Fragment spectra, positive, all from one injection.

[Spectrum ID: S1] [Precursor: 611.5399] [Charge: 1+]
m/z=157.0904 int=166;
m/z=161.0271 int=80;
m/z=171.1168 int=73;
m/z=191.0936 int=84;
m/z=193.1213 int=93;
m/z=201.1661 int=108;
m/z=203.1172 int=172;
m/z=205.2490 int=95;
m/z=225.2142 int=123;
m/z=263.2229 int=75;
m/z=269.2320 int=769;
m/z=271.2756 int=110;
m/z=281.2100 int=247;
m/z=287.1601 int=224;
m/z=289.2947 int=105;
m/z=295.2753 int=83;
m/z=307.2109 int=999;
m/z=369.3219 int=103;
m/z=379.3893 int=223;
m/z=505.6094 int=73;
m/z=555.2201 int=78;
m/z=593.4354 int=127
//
Ion formula probably C41H71O3+. Some main peaks are unassigned, so the spectrum may be mixed. Observed at 43.9 min.

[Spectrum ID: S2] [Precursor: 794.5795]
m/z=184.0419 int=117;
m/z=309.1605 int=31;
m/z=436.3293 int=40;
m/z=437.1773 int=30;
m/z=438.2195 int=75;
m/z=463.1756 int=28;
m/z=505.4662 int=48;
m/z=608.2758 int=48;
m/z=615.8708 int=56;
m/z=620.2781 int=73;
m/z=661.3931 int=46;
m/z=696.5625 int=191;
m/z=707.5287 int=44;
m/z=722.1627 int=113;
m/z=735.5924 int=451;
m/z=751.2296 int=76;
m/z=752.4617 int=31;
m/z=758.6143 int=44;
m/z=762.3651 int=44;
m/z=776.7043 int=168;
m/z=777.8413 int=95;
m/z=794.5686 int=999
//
Ion formula probably C42H83NO10P+. The selected precursor is its M+2 isotope peak. Observed at 44.0 min.

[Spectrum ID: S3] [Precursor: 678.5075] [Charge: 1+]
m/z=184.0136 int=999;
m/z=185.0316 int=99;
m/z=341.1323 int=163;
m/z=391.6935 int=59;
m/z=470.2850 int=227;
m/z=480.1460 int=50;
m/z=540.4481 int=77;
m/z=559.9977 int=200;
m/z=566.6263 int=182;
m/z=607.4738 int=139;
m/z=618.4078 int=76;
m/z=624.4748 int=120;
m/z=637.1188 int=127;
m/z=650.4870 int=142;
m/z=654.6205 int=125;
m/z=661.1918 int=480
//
Ion formula probably C36H73NO8P+. Observed at 44.2 min.

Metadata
Organism: Homo sapiens
Acquired on: LTQ Orbitrap Velos
Preparation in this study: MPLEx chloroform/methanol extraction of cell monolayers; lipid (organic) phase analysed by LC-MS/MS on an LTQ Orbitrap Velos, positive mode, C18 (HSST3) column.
Run details: strain: Calu-3; method: lipidomics LC-MS/MS, positive mode, C18 column, LTQ Orbitrap Velos; time: 48 h; extract: MPLEx chloroform/methanol, organic phase (lipids); treatment: mock infection; material: cultured lung cells, lipid extract
Study: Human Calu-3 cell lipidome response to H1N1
